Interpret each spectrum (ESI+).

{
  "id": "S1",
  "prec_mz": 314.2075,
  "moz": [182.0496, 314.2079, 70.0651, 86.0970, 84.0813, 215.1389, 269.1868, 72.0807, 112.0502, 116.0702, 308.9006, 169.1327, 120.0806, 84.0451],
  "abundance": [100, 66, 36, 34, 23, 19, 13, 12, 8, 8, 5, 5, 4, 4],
  "annotation": ["", "C15H28N3O4+ (precursor)", "C4H8N+", "C5H12N+", "C5H10N+", "C10H19N2O3+ loss of C5H9NO", "C14H25N2O3+ loss of CH3NO", "C4H10N+", "C4H6N3O+", "C5H10NO2+", "", "C9H17N2O+", "C8H10N+", "C4H6NO+"]
}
C15H28N3O4+; most likely C15H27N3O4 as [M+H]+. No structure assigned. Confidence 0.80. The spectrum may be mixed. tR 311 s. CE 30.

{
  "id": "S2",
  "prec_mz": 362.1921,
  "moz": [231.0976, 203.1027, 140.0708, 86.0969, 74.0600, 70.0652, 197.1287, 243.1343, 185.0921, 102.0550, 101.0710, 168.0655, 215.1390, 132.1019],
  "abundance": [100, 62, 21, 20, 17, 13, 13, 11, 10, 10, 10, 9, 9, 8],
  "annotation": ["C9H15N2O5+", "C8H15N2O4+", "C7H10NO2+", "C5H12N+", "C3H8NO+", "C4H8N+", "C10H17N2O2+", "C11H19N2O4+", "C8H13N2O3+", "C4H8NO2+", "C4H9N2O+", "C8H10NO3+", "C10H19N2O3+", "C6H14NO2+"]
}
[M+H]+ of C15H27N3O7; a weak lead is Thr-Glu-Ile, CCC(C)C(NC(=O)C(CCC(=O)O)NC(=O)C(N)C(C)O)C(=O)O or something close to it. Confidence 0.51. tR 302 s. CE 30.
Candidates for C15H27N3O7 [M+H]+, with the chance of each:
  Thr-Glu-Leu, CC(C)CC(NC(=O)C(CCC(=O)O)NC(=O)C(N)C(C)O)C(=O)O: 0.25
  Thr-Glu-Ile, CCC(C)C(NC(=O)C(CCC(=O)O)NC(=O)C(N)C(C)O)C(=O)O: 0.09
  something else: 0.66

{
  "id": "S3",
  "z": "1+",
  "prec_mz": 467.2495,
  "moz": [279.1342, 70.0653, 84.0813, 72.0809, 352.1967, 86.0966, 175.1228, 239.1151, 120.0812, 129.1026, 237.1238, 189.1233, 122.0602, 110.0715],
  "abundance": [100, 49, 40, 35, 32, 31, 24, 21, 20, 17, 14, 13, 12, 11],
  "annotation": ["C14H19N2O4+", "C4H8N+", "C5H10N+", "C4H10N+", "", "C5H12N+", "C11H15N2+", "C12H17NO4+•", "C8H10N+", "C6H13N2O+", "C12H17N2O3+", "C8H17N2O3+", "C7H8NO+", "C5H8N3+"]
}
Best ion formula, uncertain: C22H35N4O7+. This scan alone may not settle the call. Confidence 0.75. tR 307 s. CE 30.

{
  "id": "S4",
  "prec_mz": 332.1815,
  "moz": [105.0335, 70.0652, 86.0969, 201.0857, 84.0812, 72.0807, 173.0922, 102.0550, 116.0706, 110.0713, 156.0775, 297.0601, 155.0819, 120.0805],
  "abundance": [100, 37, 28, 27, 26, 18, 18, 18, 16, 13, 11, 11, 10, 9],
  "annotation": ["C7H5O+", "C4H8N+", "C5H12N+", "", "C5H10N+", "C4H10N+", "C7H13N2O3+", "C4H8NO2+", "C5H10NO2+", "C5H8N3+", "C6H10N3O2+", "", "C7H11N2O2+", "C8H10N+"]
}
Best ion formula, uncertain: C14H26N3O6+. This scan alone may not settle the call. Confidence 0.85. The spectrum may be mixed. tR 316 s. CE 30.
Candidates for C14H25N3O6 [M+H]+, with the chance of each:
  Ile-Glu-Ala, CCC(C)C(N)C(=O)NC(CCC(=O)O)C(=O)NC(C)C(=O)O: 0.06
  Ala-Glu-Ile, CCC(C)C(NC(=O)C(CCC(=O)O)NC(=O)C(C)N)C(=O)O: 0.05
  something else: 0.89

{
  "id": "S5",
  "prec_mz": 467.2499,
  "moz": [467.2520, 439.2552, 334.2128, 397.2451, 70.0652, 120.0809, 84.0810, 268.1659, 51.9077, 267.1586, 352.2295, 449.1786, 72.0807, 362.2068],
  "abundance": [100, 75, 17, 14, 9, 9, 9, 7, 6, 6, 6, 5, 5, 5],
  "annotation": ["C22H35N4O7+ (precursor)", "C21H35N4O6+ loss of CO", "C18H28N3O3+", "C19H33N4O5+ loss of C3H2O2", "C4H8N+", "C8H10N+", "C5H10N+", "C13H22N3O3+", "", "C15H23O4+", "", "", "C4H10N+", "C19H28N3O4+"]
}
Best ion formula, uncertain: C22H35N4O7+. Confidence 0.76. tR 319 s. CE 30.

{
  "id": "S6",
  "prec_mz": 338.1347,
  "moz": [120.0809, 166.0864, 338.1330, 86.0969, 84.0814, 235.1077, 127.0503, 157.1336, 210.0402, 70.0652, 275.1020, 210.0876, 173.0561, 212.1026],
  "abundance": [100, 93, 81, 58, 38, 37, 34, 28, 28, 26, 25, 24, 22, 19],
  "annotation": ["C8H10N+", "C9H12NO2+", "C15H20N3O6+ (precursor)", "C5H12N+", "C5H10N+", "C12H15N2O3+", "C5H7N2O2+", "", "C9H8NO5+", "C4H8N+", "C14H15N2O4+ loss of CH5NO2", "C9H12N3O3+", "C6H9N2O4+", "C9H14N3O3+"]
}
[M+H]+ of C15H19N3O6; a weak lead is Gly-Asp-Phe, NCC(=O)NC(CC(=O)O)C(=O)NC(Cc1ccccc1)C(=O)O or something close to it. Confidence 0.58. tR 301 s. CE 30.
Candidates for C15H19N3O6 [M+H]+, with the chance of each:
  Gly-Asp-Phe, NCC(=O)NC(CC(=O)O)C(=O)NC(Cc1ccccc1)C(=O)O: 0.58
  Asp-Gly-Phe, NC(CC(=O)O)C(=O)NCC(=O)NC(Cc1ccccc1)C(=O)O: 0.03
  something else: 0.39

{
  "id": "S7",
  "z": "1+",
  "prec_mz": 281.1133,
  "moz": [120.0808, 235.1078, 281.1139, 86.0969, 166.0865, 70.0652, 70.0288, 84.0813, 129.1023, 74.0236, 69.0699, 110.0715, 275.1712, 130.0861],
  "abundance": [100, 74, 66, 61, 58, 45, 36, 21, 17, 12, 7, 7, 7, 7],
  "annotation": ["C8H10N+", "C12H15N2O3+ loss of CH2O2", "C13H17N2O5+ (precursor)", "C5H12N+", "C9H12NO2+", "C4H8N+", "C3H4NO+", "C5H10N+", "C6H13N2O+", "C2H4NO2+", "C5H9+", "", "", "C6H12NO2+"]
}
Likely Asp-Phe, NC(CC(=O)O)C(=O)NC(Cc1ccccc1)C(=O)O or a close isomer (C13H16N2O5, [M+H]+). Confidence 0.74. tR 308 s. CE 30.
Candidates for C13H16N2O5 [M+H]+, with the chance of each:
  Asp-Phe, NC(CC(=O)O)C(=O)NC(Cc1ccccc1)C(=O)O: 0.47
  beta-aspartyl-phenylalanine, NC(CC(=O)NC(Cc1ccccc1)C(=O)O)C(=O)O: 0.08
  something else: 0.45

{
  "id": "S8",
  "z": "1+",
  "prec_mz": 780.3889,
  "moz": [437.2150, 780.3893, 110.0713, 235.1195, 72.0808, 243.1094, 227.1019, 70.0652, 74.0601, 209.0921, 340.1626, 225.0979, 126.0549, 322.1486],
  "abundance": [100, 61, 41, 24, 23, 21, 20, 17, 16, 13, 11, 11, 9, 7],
  "annotation": ["C19H29N6O6+", "C34H54N9O12+ (precursor)", "C5H8N3+", "C11H15N4O2+", "C4H10N+", "", "", "C4H8N+", "C3H8NO+", "C10H13N2O3+", "", "", "C6H8NO2+", ""]
}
Best ion formula, uncertain: C34H54N9O12+. Confidence 0.69. tR 304 s. CE 30.
Candidates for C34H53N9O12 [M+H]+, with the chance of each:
  CC(=O)NC(C(=O)NC(C(=O)NC(C(=O)N1CCCC1C(=O)N1CCCC1C(=O)NC(Cc1cnc[nH]1)C(=O)NC(CO)C(=O)O)C(C)C)C(C)O)C(C)O (in silico): 0.16
  something else: 0.84

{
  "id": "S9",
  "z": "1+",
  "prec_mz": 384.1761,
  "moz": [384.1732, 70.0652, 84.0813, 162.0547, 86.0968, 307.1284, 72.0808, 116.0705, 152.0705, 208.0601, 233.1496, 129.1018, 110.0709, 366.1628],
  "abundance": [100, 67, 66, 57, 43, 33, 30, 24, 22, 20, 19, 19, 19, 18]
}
By mass alone: 152.0705 C8H10NO2+, 116.0705 C5H10NO2+, 110.0709 C5H8N3+, 86.0968 C5H12N+, 84.0813 C5H10N+, 72.0808 C4H10N+, 70.0652 C4H8N+. Often a marker: 110.0709 (histidine immonium), 86.0968 (leucine or isoleucine immonium), 84.0813 (lysine or pipecolate immonium); isomers are possible. Formula: undetermined. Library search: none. The spectrum may be mixed. tR 303 s. CE 30.

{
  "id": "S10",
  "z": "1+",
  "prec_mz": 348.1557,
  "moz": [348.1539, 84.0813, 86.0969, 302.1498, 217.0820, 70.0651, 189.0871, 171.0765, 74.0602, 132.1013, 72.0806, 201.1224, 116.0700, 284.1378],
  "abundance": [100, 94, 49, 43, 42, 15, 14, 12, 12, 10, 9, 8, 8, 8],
  "annotation": ["C17H22N3O5+ (precursor)", "C5H10N+", "C5H12N+", "C16H20N3O3+ loss of CH2O2", "C8H13N2O5+", "C4H8N+", "C7H13N2O4+", "C7H11N2O3+", "C3H8NO+", "C6H14NO2+", "C4H10N+", "", "C5H10NO2+", ""]
}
Best ion formula, uncertain: C17H22N3O5+. Confidence 0.63. The spectrum may be mixed. tR 298 s. CE 30.

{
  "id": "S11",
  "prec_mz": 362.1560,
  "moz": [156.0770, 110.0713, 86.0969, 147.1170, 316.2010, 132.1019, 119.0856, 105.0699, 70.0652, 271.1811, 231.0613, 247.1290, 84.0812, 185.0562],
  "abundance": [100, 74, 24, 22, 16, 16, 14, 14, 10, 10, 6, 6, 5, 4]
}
By mass alone: 156.0770 C6H10N3O2+, 147.1170 C11H15+, 132.1019 C6H14NO2+, 119.0856 C9H11+, 110.0713 C5H8N3+, 105.0699 C8H9+, 86.0969 C5H12N+, 84.0812 C5H10N+, 70.0652 C4H8N+. Often a marker: 110.0713 (histidine immonium), 86.0969 (leucine or isoleucine immonium); isomers are possible. Formula: undetermined. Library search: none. The spectrum may be mixed. tR 308 s. CE 30.

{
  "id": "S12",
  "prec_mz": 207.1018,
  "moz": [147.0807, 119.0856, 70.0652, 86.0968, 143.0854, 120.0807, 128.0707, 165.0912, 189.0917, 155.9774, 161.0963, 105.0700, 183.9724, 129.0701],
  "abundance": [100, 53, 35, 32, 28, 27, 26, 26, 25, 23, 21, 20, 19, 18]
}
Neutral losses: H2O to 189.0917, C2H2O to 165.0912, C2H4O2 to 147.0807, CH2O2 + H2O to 143.0854. By mass alone: 165.0912 C10H13O2+, 143.0854 C11H11+, 129.0701 C10H9+, 119.0856 C9H11+, 105.0700 C8H9+, 86.0968 C5H12N+, 70.0652 C4H8N+. Often a marker: 86.0968 (leucine or isoleucine immonium), 70.0652 (proline immonium); isomers are possible. Formula: undetermined. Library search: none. tR 297 s. CE 30.

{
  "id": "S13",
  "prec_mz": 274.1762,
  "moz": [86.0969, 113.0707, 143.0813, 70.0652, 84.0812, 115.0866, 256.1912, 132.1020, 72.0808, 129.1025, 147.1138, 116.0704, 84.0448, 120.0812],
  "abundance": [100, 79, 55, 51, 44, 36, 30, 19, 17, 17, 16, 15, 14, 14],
  "annotation": ["C5H12N+", "C5H9N2O+", "C6H11N2O2+", "C4H8N+", "C5H10N+", "C5H11N2O+", "", "C6H14NO2+", "C4H10N+", "C6H13N2O+", "C6H15N2O2+", "C5H10NO2+", "C4H6NO+", "C8H10N+"]
}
Best ion formula, uncertain: C12H24N3O4+. Confidence 0.85. The spectrum may be mixed. tR 303 s. CE 30.
Candidates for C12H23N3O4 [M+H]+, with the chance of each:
  Ala-Ala-Leu, CC(C)CC(NC(=O)C(C)NC(=O)C(C)N)C(=O)O: 0.16
  Ala-Ala-Ile, CCC(C)C(NC(=O)C(C)NC(=O)C(C)N)C(=O)O: 0.10
  something else: 0.74

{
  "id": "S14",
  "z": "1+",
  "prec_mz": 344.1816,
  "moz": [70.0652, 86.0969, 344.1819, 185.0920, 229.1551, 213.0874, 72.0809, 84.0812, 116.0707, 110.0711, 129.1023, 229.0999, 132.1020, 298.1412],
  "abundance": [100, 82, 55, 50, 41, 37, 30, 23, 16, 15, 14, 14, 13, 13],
  "annotation": ["C4H8N+", "C5H12N+", "C15H26N3O6+ (precursor)", "C8H13N2O3+", "C11H21N2O3+", "C9H13N2O4+", "C4H10N+", "C5H10N+", "C5H10NO2+", "C5H8N3+", "C6H13N2O+", "", "C6H14NO2+", ""]
}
[M+H]+ of C15H25N3O6; a weak lead is Asp-Pro-Ile, CCC(C)C(NC(=O)C1CCCN1C(=O)C(N)CC(=O)O)C(=O)O or something close to it. Confidence 0.52. tR 315 s. CE 30.
Candidates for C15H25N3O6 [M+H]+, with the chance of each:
  Asp-Pro-Ile, CCC(C)C(NC(=O)C1CCCN1C(=O)C(N)CC(=O)O)C(=O)O: 0.24
  Asp-Pro-Leu, CC(C)CC(NC(=O)C1CCCN1C(=O)C(N)CC(=O)O)C(=O)O: 0.16
  something else: 0.60

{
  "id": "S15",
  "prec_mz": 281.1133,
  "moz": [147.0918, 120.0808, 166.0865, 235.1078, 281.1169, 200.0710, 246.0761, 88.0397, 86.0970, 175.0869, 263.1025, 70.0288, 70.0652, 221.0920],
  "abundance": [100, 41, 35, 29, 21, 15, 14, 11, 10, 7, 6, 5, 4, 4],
  "annotation": ["C9H11N2+", "C8H10N+", "C9H12NO2+", "C12H15N2O3+ loss of CH2O2", "", "C12H10NO2+ loss of CH7NO3", "C13H12NO4+ loss of H2O + NH3", "C3H6NO2+", "C5H12N+", "C10H11N2O+", "C13H15N2O4+ loss of H2O", "C3H4NO+", "C4H8N+", ""]
}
[M+H]+ of C13H16N2O5; a weak lead is Asp-Phe, NC(CC(=O)O)C(=O)NC(Cc1ccccc1)C(=O)O or something close to it. This scan alone may not settle the call. Confidence 0.67. The spectrum may be mixed. tR 319 s. CE 30.
Candidates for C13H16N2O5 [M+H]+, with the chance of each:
  Asp-Phe, NC(CC(=O)O)C(=O)NC(Cc1ccccc1)C(=O)O: 0.67
  beta-aspartyl-phenylalanine, NC(CC(=O)NC(Cc1ccccc1)C(=O)O)C(=O)O: 0.08
  something else: 0.25

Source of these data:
MS platform: Thermo Q Exactive Orbitrap
Preparation in this study: Intestinal contents lysed in acetonitrile/methanol/ammonium bicarbonate, proteins precipitated with methanol, dried and reconstituted; RPLC positive mode on Hypersil Gold C18, Q Exactive HF Orbitrap, 30 min gradient.
Run type: pooled QC
Sample: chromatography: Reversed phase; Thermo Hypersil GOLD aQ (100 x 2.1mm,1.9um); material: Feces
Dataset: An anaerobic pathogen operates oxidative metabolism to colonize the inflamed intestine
